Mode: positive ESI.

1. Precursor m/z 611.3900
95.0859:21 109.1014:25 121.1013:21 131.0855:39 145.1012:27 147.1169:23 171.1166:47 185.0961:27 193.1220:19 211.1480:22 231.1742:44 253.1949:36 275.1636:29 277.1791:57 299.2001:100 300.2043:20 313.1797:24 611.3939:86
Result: Fragments with one fitting formula: 171.1166 C13H15+, 147.1169 C11H15+, 145.1012 C11H13+, 131.0855 C10H11+, 109.1014 C8H13+, 95.0859 C7H11+. Candidate ion formulas, none certain: C32H55N2O9+ 0.24. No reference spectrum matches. RT = 307 s

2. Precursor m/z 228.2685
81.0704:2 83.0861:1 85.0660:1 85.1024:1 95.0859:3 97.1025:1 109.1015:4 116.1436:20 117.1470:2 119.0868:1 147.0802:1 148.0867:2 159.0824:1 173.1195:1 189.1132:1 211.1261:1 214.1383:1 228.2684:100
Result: Composition C15H34N+; not identified further. Class: Organonitrogen compounds. This scan alone may not settle the call. Estimated probability 0.95. RT = 308 s.
Peaks: 228.2684 = precursor; 116.1436 = C7H18N+; 83.0861 = C6H11+

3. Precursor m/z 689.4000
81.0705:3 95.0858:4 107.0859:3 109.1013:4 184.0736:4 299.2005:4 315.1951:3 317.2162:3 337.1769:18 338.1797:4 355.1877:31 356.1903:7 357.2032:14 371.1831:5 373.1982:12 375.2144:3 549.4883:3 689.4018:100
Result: Ion formula probably C40H58NaO8+. This ion alone may not settle the call. Estimated probability 0.69. RT = 308 s.
Peaks: 689.4018 = precursor; 375.2144 = C20H32NaO5+; 373.1982 = C20H30NaO5+; 371.1831 = C20H28NaO5+; 357.2032 = C20H30NaO4+; 355.1877 = C20H28NaO4+; 337.1769 = C20H26NaO3+; 299.2005 = C20H27O2+; 184.0736 = C9H12O4+•; 109.1013 = C8H13+; 107.0859 = C8H11+; 95.0858 = C7H11+; 81.0705 = C6H9+

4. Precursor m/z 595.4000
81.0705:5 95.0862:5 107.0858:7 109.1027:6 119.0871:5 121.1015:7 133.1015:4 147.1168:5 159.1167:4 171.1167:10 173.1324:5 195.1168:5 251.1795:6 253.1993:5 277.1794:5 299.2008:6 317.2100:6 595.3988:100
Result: Composition C37H55O6+; not identified further. RT = 309 s

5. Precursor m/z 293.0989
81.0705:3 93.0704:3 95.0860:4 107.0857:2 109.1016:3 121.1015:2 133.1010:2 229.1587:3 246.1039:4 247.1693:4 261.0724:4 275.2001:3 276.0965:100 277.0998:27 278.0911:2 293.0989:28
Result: Candidate ion formulas, none certain: C19H17OS+ 0.14; C11H21N2O3S2+ 0.13. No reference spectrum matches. RT = 311 s

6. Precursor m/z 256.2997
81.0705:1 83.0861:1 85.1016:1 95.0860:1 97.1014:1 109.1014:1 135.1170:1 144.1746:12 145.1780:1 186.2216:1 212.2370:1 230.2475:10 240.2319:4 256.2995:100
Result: Composition C17H38N+; not identified further. RT = 313 s

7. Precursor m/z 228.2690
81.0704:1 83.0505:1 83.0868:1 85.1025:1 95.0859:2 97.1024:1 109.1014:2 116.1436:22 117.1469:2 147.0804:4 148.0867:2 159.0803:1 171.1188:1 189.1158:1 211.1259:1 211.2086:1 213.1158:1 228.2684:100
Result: Composition C15H34N+; not identified further. Class: Organonitrogen compounds. This scan alone may not settle the call. Estimated probability 0.96. RT = 314 s.
Peaks: 228.2684 = precursor; 116.1436 = C7H18N+

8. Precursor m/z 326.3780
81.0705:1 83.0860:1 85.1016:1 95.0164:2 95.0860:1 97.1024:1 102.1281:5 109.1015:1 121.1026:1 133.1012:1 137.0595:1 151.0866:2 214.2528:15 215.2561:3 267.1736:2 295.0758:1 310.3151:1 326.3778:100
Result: Candidate ion formulas, none certain: C22H48N+ 0.57. Assuming C22H48N+: fragments: 214.2528 C14H32N+, 102.1281 C6H16N+, 97.1024 C7H13+, 85.1016 C6H13+, 83.0860 C6H11+. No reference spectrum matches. RT = 316 s

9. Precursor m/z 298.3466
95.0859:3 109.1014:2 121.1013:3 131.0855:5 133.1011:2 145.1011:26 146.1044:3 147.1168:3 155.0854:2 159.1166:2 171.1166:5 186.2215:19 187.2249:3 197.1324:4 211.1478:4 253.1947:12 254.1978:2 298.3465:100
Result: Ion formula probably C20H44N+. RT = 317 s

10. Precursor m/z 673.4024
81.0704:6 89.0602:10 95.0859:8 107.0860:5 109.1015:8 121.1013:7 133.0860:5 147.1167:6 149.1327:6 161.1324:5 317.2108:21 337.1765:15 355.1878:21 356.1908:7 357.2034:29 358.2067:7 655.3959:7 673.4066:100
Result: Fragments with one fitting formula: 161.1324 C12H17+, 149.1327 C11H17+, 147.1167 C11H15+, 109.1015 C8H13+, 107.0860 C8H11+, 95.0859 C7H11+, 89.0602 C4H9O2+, 81.0704 C6H9+. Formula: undetermined. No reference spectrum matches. RT = 318 s

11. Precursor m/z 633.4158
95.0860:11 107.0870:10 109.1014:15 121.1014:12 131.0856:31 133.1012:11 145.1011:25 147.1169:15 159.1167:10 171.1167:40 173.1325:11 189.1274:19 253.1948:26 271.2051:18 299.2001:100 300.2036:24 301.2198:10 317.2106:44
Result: Ion formula probably C40H57O6+. Estimated probability 0.63. RT = 318 s.
Peaks: 317.2106 = C20H29O3+; 299.2001 = C20H27O2+; 271.2051 = C19H27O+; 253.1948 = C19H25+; 189.1274 = C13H17O+; 173.1325 = C13H17+; 171.1167 = C13H15+; 159.1167 = C12H15+; 147.1169 = C11H15+; 145.1011 = C11H13+; 133.1012 = C10H13+; 131.0856 = C10H11+; 109.1014 = C8H13+; 95.0860 = C7H11+

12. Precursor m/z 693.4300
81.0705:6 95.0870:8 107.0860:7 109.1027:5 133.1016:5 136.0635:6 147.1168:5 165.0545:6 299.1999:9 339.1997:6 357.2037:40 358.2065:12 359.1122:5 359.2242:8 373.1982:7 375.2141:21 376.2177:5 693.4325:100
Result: Fragments with one fitting formula: 147.1168 C11H15+, 133.1016 C10H13+, 107.0860 C8H11+, 81.0705 C6H9+. Formula: undetermined. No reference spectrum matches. RT = 318 s

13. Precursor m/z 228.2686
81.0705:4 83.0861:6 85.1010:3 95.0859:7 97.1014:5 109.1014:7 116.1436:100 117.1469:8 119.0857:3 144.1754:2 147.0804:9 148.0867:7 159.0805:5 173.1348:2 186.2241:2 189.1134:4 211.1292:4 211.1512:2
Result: Candidate ion formulas, none certain: C15H34N+ 0.69. Assuming C15H34N+: assigned ions: 116.1436 C7H18N+, 97.1014 C7H13+, 83.0861 C6H11+. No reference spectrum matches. RT = 319 s

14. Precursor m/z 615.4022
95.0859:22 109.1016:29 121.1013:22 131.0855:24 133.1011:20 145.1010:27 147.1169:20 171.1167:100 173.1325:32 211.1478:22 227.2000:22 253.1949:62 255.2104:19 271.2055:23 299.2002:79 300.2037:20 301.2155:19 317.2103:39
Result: Fragments with one fitting formula: 173.1325 C13H17+, 171.1167 C13H15+, 147.1169 C11H15+, 145.1010 C11H13+, 133.1011 C10H13+, 131.0855 C10H11+, 109.1016 C8H13+, 95.0859 C7H11+. Candidate ion formulas, none certain: C40H55O5+ 0.11; C35H55N2O7+ 0.09. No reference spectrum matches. RT = 320 s

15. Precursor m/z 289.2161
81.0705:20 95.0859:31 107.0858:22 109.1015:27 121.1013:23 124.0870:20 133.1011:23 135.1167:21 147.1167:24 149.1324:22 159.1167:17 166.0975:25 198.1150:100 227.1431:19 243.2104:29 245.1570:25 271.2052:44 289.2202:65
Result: Composition C19H29O2+; not identified further. Estimated probability 0.99. RT = 320 s.
Peaks: 289.2202 = precursor; 271.2052 = C19H27O+; 243.2104 = C18H27+; 227.1431 = C16H19O+; 159.1167 = C12H15+; 149.1324 = C11H17+; 147.1167 = C11H15+; 135.1167 = C10H15+; 133.1011 = C10H13+; 109.1015 = C8H13+; 107.0858 = C8H11+; 95.0859 = C7H11+; 81.0705 = C6H9+

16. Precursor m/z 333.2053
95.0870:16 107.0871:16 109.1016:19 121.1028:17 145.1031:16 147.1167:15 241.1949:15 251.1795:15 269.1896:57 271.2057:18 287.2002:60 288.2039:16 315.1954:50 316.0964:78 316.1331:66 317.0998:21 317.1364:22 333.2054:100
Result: Likely formula C20H28O4 ([M+H]+, ion C20H29O4+). Estimated probability 0.90. RT = 326 s.
Peaks: 333.2054 = precursor; 315.1954 = C20H27O3+; 287.2002 = C19H27O2+; 271.2057 = C19H27O+; 269.1896 = C19H25O+; 251.1795 = C19H23+; 241.1949 = C18H25+; 147.1167 = C11H15+; 109.1016 = C8H13+

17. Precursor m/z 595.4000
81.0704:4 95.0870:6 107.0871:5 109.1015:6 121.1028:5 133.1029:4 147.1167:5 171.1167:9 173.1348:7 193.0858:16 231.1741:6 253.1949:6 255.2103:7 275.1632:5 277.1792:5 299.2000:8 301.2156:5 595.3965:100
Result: Fragments with one fitting formula: 171.1167 C13H15+, 147.1167 C11H15+, 109.1015 C8H13+, 81.0704 C6H9+. Formula: undetermined. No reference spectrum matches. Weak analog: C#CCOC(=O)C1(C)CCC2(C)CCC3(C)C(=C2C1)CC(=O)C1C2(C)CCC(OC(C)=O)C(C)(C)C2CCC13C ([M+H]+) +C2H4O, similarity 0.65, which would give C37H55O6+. RT = 329 s

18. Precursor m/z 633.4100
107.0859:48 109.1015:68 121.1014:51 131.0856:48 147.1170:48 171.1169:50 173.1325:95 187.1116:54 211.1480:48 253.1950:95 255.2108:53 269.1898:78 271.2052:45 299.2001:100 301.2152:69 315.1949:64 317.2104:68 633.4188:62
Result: The ion at 317.2104 would be the monomer if this is a proton-bound dimer. Fragments with one fitting formula: 173.1325 C13H17+, 171.1169 C13H15+, 147.1170 C11H15+, 131.0856 C10H11+, 109.1015 C8H13+, 107.0859 C8H11+. Candidate ion formulas, none certain: C35H57N2O8+ 0.19. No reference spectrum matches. RT = 330 s

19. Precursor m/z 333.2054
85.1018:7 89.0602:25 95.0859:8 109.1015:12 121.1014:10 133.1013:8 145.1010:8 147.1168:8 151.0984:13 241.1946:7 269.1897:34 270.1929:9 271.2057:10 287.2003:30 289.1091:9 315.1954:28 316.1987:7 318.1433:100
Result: Losses from the precursor: H2O to 315.1954, CH2O2 to 287.2003, CH2O2 + H2O to 269.1897. Fragments with one fitting formula: 147.1168 C11H15+, 145.1010 C11H13+, 133.1013 C10H13+, 109.1015 C8H13+, 95.0859 C7H11+, 89.0602 C4H9O2+, 85.1018 C6H13+. Formula: undetermined. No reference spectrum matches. RT = 332 s

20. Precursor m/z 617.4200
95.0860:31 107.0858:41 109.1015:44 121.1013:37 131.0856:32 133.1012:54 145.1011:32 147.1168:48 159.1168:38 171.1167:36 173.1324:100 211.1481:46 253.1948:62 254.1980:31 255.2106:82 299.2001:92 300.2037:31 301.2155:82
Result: Ion formula probably C40H57O5+. This ion alone may not settle the call. Estimated probability 0.63. RT = 334 s.
Peaks: 301.2155 = C20H29O2+; 299.2001 = C20H27O2+; 255.2106 = C19H27+; 253.1948 = C19H25+; 211.1481 = C16H19+; 173.1324 = C13H17+; 171.1167 = C13H15+; 159.1168 = C12H15+; 147.1168 = C11H15+; 145.1011 = C11H13+; 133.1012 = C10H13+; 131.0856 = C10H11+; 109.1015 = C8H13+; 107.0858 = C8H11+; 95.0860 = C7H11+

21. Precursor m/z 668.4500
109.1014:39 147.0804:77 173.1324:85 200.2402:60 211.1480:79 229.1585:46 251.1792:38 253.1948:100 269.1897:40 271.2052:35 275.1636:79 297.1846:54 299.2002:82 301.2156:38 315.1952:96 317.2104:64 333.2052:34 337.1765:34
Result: Ion formula probably C40H62NO7+. Estimated probability 0.70. RT = 335 s.
Peaks: 333.2052 = C20H29O4+; 317.2104 = C20H29O3+; 315.1952 = C20H27O3+; 301.2156 = C20H29O2+; 299.2002 = C20H27O2+; 297.1846 = C20H25O2+; 275.1636 = C17H23O3+; 271.2052 = C19H27O+; 269.1897 = C19H25O+; 253.1948 = C19H25+; 251.1792 = C19H23+; 229.1585 = C16H21O+; 211.1480 = C16H19+; 173.1324 = C13H17+; 147.0804 = C10H11O+; 109.1014 = C8H13+

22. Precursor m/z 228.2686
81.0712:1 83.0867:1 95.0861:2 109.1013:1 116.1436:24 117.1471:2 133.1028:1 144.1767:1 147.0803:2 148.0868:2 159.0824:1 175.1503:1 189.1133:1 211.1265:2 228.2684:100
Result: Composition C15H34N+; not identified further. Class: Organonitrogen compounds. This scan alone may not settle the call. Estimated probability 0.98. RT = 337 s.
Peaks: 228.2684 = precursor; 116.1436 = C7H18N+

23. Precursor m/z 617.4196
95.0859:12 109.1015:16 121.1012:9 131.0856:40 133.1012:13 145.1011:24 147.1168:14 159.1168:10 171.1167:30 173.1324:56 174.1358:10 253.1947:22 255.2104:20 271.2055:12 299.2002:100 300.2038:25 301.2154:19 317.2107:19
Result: Ion formula probably C40H57O5+. This ion alone may not settle the call. Estimated probability 0.58. RT = 341 s.
Peaks: 317.2107 = C20H29O3+; 301.2154 = C20H29O2+; 299.2002 = C20H27O2+; 271.2055 = C19H27O+; 255.2104 = C19H27+; 253.1947 = C19H25+; 173.1324 = C13H17+; 171.1167 = C13H15+; 159.1168 = C12H15+; 147.1168 = C11H15+; 145.1011 = C11H13+; 133.1012 = C10H13+; 131.0856 = C10H11+; 109.1015 = C8H13+; 95.0859 = C7H11+

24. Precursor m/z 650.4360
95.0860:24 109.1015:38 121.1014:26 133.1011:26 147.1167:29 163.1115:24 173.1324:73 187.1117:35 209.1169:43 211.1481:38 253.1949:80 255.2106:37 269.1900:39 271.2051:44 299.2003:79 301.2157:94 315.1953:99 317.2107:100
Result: Fragments with one fitting formula: 173.1324 C13H17+, 147.1167 C11H15+, 133.1011 C10H13+, 109.1015 C8H13+, 95.0860 C7H11+. Candidate ion formulas, none certain: C35H60N3O8+ 0.10; C33H65NO9P+ 0.09. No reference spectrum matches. RT = 344 s

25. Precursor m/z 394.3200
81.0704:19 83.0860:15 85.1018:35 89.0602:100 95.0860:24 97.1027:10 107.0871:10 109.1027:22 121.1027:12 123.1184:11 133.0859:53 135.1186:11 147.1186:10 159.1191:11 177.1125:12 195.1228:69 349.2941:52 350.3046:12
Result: Fragments with one fitting formula: 95.0860 C7H11+, 89.0602 C4H9O2+, 85.1018 C6H13+, 83.0860 C6H11+, 81.0704 C6H9+. Formula: undetermined. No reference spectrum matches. RT = 344 s

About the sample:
Organism listed for the study: Homo sapiens
Instrument: Q Exactive
Preparation in this study: Soil swab extracts analysed by LC-MS/MS on a Q Exactive; injection blanks and an extraction blank included.
Sample metadata: time: 8 days since placement; treatment: corpse decomposition; setting: pine forest; health: post rupture; material: soil beneath corpse left hip
Study: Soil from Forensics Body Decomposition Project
Keywords: Corpse, Swab, Decomposition
